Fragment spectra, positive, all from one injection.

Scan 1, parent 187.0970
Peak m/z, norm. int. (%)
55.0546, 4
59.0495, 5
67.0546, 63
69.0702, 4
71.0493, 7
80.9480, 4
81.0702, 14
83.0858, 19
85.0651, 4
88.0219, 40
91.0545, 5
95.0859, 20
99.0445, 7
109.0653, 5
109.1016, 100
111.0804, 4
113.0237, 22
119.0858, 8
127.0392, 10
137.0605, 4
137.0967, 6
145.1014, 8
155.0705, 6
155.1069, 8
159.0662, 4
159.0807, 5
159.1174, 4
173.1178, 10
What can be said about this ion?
Likely formula C9H14O4 ([M+H]+, ion C9H15O4+). Confidence 0.88. RT = 977 s.
Annotated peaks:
- 155.0705 C8H11O3+ loss of CH4O
- 137.0605 C8H9O2+ loss of CH6O2
- 127.0392 C6H7O3+ loss of C3H8O
- 113.0237 C5H5O3+ loss of C4H10O
- 111.0804 C7H11O+ loss of C2H4O3
- 109.1016 C8H13+ loss of CH2O4
- 109.0653 C7H9O+ loss of C2H6O3
- 99.0445 C5H7O2+ loss of C4H8O2
- 95.0859 C7H11+ loss of C2H4O4
- 91.0545 C7H7+ loss of C2H8O4
- 83.0858 C6H11+
- 81.0702 C6H9+
- 71.0493 C4H7O+
- 69.0702 C5H9+
- 67.0546 C5H7+
- 59.0495 C3H7O+
- 55.0546 C4H7+

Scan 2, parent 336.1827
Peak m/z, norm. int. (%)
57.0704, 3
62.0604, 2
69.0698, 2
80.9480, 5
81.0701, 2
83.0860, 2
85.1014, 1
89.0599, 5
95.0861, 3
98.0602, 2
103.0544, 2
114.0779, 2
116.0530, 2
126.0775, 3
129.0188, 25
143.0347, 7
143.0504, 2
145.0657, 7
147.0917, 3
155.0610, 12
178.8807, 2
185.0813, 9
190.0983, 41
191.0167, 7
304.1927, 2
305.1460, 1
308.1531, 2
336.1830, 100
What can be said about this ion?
Fragments with one fitting formula: 155.0610 C10H7N2+, 147.0917 C9H11N2+, 143.0347 C6H7O4+, 129.0188 C5H5O4+, 95.0861 C7H11+, 89.0599 C4H9O2+, 62.0604 C2H8NO+, 57.0704 C4H9+. RT = 977 s

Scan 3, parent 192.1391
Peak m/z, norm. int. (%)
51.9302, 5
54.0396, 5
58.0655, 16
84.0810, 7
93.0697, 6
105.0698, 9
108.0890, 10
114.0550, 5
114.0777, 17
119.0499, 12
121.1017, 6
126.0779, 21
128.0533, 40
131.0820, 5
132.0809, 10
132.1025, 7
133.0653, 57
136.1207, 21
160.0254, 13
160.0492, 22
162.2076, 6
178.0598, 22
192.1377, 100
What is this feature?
The ion is C12H18NO+. RT = 978 s

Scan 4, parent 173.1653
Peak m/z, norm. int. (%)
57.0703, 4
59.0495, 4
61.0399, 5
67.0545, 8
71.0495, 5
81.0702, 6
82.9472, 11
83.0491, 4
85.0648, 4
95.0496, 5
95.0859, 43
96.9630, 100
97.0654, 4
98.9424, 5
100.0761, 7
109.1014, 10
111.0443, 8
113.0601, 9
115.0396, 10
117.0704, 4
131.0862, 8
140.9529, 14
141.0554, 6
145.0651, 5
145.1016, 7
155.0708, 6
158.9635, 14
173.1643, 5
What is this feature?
Likely formula C9H20N2O ([M+H]+, ion C9H21N2O+). RT = 979 s

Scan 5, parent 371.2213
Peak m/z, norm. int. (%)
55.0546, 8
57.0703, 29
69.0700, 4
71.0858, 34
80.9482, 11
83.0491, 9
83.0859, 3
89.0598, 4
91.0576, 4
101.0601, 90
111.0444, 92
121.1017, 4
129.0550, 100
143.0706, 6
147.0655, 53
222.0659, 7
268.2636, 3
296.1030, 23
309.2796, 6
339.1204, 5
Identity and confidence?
Tentative formulas, best first: C16H36O7P+, score 0.08. Fragments with one fitting formula: 147.0655 C6H11O4+, 143.0706 C7H11O3+, 129.0550 C6H9O3+, 111.0444 C6H7O2+, 101.0601 C5H9O2+, 83.0491 C5H7O+, 71.0858 C5H11+, 57.0703 C4H9+, 55.0546 C4H7+. RT = 979 s

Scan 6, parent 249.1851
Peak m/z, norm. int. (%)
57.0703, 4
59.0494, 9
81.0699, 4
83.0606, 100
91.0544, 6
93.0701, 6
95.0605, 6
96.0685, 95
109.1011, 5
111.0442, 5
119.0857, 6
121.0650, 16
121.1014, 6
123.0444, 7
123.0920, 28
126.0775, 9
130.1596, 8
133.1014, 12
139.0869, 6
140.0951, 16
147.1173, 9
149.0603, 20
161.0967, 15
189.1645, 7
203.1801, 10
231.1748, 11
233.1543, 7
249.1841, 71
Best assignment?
Mass differences fit H2O to 231.1748, CH2O2 to 203.1801. Fragments with one fitting formula: 147.1173 C11H15+, 133.1014 C10H13+, 130.1596 C8H20N+, 123.0444 C7H7O2+, 121.1014 C9H13+, 121.0650 C8H9O+, 119.0857 C9H11+, 93.0701 C7H9+, 91.0544 C7H7+, 59.0494 C3H7O+. RT = 980 s

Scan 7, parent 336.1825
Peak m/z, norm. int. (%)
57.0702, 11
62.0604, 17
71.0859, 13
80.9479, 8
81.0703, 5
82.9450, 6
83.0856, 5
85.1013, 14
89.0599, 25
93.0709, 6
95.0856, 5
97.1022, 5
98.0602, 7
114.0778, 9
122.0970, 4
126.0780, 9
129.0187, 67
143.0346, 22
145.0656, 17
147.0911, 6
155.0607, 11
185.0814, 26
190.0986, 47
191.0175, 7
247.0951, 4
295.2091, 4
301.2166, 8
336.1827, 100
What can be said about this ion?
Tentative composition C18H26NO5+. This scan alone may not settle the call. Confidence 0.63. RT = 981 s.
Annotated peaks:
- 336.1827 C18H26NO5+ precursor
- 190.0986 C12H14O2+•
- 185.0814 C9H13O4+
- 145.0656 C10H9O+
- 143.0346 C6H7O4+
- 129.0187 C5H5O4+
- 97.1022 C7H13+
- 95.0856 C7H11+
- 93.0709 C7H9+
- 85.1013 C6H13+
- 83.0856 C6H11+
- 81.0703 C6H9+
- 71.0859 C5H11+
- 57.0702 C4H9+

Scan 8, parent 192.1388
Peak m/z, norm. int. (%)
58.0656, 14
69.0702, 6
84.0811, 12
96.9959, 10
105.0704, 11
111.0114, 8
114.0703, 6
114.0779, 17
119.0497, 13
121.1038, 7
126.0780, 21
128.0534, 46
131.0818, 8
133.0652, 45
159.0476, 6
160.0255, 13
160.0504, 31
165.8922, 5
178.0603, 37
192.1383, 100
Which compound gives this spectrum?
The ion is C12H18NO+. RT = 982 s

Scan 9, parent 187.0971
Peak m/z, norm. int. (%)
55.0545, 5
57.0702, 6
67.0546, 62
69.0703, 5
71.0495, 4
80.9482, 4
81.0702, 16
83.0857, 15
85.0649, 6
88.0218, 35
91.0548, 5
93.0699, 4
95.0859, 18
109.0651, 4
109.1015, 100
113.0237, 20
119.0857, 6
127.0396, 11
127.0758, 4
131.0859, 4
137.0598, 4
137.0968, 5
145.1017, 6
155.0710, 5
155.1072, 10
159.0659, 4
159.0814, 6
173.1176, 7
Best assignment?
Likely formula C9H14O4 ([M+H]+, ion C9H15O4+). Confidence 0.88. RT = 982 s.
Annotated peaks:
- 159.0659 C7H11O4+ loss of C2H4
- 155.0710 C8H11O3+ loss of CH4O
- 137.0598 C8H9O2+ loss of CH6O2
- 127.0396 C6H7O3+ loss of C3H8O
- 113.0237 C5H5O3+ loss of C4H10O
- 109.1015 C8H13+ loss of CH2O4
- 95.0859 C7H11+ loss of C2H4O4
- 93.0699 C7H9+ loss of C2H6O4
- 91.0548 C7H7+ loss of C2H8O4
- 85.0649 C5H9O+
- 83.0857 C6H11+
- 81.0702 C6H9+
- 71.0495 C4H7O+
- 69.0703 C5H9+
- 67.0546 C5H7+
- 57.0702 C4H9+
- 55.0545 C4H7+

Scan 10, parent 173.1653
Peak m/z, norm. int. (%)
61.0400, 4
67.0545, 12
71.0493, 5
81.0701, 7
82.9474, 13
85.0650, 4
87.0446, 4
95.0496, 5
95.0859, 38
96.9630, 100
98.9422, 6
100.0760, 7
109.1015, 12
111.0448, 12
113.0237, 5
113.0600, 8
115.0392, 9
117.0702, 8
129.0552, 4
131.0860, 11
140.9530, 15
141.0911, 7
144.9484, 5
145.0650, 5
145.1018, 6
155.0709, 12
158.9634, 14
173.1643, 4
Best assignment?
Likely formula C9H20N2O ([M+H]+, ion C9H21N2O+). RT = 982 s

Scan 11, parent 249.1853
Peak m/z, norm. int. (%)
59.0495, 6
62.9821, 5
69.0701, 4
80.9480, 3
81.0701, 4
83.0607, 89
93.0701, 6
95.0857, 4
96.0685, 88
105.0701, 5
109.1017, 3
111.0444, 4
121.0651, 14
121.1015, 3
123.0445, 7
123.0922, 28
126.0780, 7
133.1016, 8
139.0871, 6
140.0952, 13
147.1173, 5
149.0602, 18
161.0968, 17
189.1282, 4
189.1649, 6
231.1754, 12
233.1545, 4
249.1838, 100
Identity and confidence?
Mass differences fit H2O to 231.1754. Fragments with one fitting formula: 147.1173 C11H15+, 133.1016 C10H13+, 123.0445 C7H7O2+, 121.0651 C8H9O+, 105.0701 C8H9+, 93.0701 C7H9+, 59.0495 C3H7O+. RT = 983 s

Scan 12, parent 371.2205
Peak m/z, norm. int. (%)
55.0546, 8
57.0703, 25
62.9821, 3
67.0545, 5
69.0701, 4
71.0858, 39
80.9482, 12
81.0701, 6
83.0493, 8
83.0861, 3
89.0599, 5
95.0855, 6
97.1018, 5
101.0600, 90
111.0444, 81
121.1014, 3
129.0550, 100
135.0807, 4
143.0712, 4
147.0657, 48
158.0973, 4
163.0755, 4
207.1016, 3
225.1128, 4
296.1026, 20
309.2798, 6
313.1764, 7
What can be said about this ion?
Tentative formulas, best first: C16H36O7P+, score 0.28. Fragments with one fitting formula: 147.0657 C6H11O4+, 129.0550 C6H9O3+, 111.0444 C6H7O2+, 101.0600 C5H9O2+, 95.0855 C7H11+, 89.0599 C4H9O2+, 83.0493 C5H7O+, 81.0701 C6H9+, 71.0858 C5H11+, 57.0703 C4H9+, 55.0546 C4H7+. RT = 983 s

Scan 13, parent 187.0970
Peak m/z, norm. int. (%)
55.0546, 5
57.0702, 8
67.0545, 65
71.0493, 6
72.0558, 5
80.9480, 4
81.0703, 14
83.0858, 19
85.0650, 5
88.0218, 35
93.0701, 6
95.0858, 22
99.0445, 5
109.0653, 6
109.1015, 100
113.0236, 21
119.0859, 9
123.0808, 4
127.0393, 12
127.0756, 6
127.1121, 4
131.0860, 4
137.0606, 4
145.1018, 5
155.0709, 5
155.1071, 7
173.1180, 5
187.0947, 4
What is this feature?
Likely formula C9H14O4 ([M+H]+, ion C9H15O4+). Confidence 0.88. RT = 985 s.
Annotated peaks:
- 155.0709 C8H11O3+ loss of CH4O
- 127.0756 C7H11O2+ loss of C2H4O2
- 127.0393 C6H7O3+ loss of C3H8O
- 123.0808 C8H11O+ loss of CH2O2 + H2O
- 113.0236 C5H5O3+ loss of C4H10O
- 109.1015 C8H13+ loss of CH2O4
- 109.0653 C7H9O+ loss of C2H6O3
- 99.0445 C5H7O2+ loss of C4H8O2
- 95.0858 C7H11+ loss of C2H4O4
- 93.0701 C7H9+ loss of C2H6O4
- 85.0650 C5H9O+
- 83.0858 C6H11+
- 81.0703 C6H9+
- 71.0493 C4H7O+
- 67.0545 C5H7+
- 57.0702 C4H9+
- 55.0546 C4H7+

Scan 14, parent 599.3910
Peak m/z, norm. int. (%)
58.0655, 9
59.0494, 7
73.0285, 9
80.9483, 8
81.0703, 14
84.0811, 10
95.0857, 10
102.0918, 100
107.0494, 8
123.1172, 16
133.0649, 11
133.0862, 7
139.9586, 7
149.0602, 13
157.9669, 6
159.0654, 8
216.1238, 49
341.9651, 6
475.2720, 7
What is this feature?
Tentative formulas, best first: C31H55N2O9+, score 0.26. Fragments with one fitting formula: 159.0654 C7H11O4+, 133.0862 C6H13O3+, 133.0649 C9H9O+, 123.1172 C9H15+, 107.0494 C7H7O+, 102.0918 C5H12NO+, 95.0857 C7H11+, 84.0811 C5H10N+, 81.0703 C6H9+, 73.0285 C3H5O2+, 59.0494 C3H7O+, 58.0655 C3H8N+. RT = 986 s

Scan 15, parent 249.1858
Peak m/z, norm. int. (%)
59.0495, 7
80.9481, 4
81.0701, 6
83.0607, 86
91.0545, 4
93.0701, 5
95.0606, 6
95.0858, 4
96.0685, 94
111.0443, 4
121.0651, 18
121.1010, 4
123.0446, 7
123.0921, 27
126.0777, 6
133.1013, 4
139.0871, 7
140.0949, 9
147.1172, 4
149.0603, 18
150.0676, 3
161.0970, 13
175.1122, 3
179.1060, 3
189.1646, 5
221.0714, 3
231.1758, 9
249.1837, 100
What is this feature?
Fragments with one fitting formula: 123.0446 C7H7O2+, 121.0651 C8H9O+, 81.0701 C6H9+, 59.0495 C3H7O+. RT = 986 s

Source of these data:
Mass spectrometer: Q Exactive
Preparation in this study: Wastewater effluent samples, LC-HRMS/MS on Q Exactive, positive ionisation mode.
Method: positive mode LC-MS/MS Q Exactive
Material: wastewater effluent
Dataset: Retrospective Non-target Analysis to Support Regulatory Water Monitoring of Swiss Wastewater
